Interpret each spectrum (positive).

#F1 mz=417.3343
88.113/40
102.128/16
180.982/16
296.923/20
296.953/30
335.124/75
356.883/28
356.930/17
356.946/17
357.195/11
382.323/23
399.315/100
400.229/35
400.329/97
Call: By mass alone: 102.128 C6H16N+, 88.113 C5H14N+. No formula scored well. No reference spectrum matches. RT 13.8 min.

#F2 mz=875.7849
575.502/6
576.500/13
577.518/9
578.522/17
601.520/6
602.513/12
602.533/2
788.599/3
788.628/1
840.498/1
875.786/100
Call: Best ion formula, uncertain: C55H104NO6+. What was isolated is the M+1 isotope of that ion. Estimated probability 0.76. RT 14.1 min.

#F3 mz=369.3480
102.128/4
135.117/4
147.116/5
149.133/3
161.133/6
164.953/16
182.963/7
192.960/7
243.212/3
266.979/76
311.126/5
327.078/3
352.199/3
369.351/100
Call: By mass alone: 161.133 C12H17+, 147.116 C11H15+, 135.117 C10H15+. No formula scored well. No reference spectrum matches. RT 14.3 min.

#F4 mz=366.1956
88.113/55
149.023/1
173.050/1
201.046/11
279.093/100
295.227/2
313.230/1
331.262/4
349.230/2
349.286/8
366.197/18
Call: Candidate ion formulas, none certain: C25H24N3+ (65% of fragment height). If C25H24N3+: peaks explained: 279.093 C20H11N2+, 88.113 C5H14N+. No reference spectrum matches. RT 15.8 min.

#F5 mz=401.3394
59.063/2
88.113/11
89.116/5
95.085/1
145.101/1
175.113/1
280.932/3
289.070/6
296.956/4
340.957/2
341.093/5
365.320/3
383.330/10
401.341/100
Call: Composition C27H45O2+; not identified further. RT 16.8 min.

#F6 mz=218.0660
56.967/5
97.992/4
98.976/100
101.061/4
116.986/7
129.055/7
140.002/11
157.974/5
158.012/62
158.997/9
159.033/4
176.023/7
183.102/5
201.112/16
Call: Reads as calcium adduct ion (CaC5H17NO4Na+). Estimated probability 0.55. RT 17.6 min.

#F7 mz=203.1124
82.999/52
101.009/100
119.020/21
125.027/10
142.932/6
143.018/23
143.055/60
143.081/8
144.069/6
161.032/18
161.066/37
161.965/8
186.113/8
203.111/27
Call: Mass differences fit C3H6 to 161.066. By mass alone: 143.081 C6H11N2O2+. No formula scored well. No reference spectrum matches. RT 18.1 min.

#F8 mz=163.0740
57.073/15
58.980/13
62.934/12
77.039/45 C6H5+ loss of C4H6O2
79.054/13 C6H7+ loss of C4H4O2
91.055/20 C7H7+ loss of C3H4O2
102.969/44
103.957/13
105.035/72 C7H5O+ loss of C3H6O
105.071/10 C8H9+ loss of C2H2O2
117.069/15 C9H9+ loss of CH2O2
145.067/19
147.084/14
163.075/100 precursor
Call: Best ion formula, uncertain: C10H11O2+. Estimated probability 0.66. RT 18.5 min.
Structure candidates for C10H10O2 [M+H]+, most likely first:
  Benzoylacetone, CC(=O)CC(=O)c1ccccc1: 0.18
  not listed: 0.82

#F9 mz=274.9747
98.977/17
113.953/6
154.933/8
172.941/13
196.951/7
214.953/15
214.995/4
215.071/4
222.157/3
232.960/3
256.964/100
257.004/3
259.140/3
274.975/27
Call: Reads as inorganic or metal-containing ion. Estimated probability 0.80. RT 18.6 min.

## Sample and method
Run details: run type: pooled QC; method: reversed phase LC-QTOF
Study: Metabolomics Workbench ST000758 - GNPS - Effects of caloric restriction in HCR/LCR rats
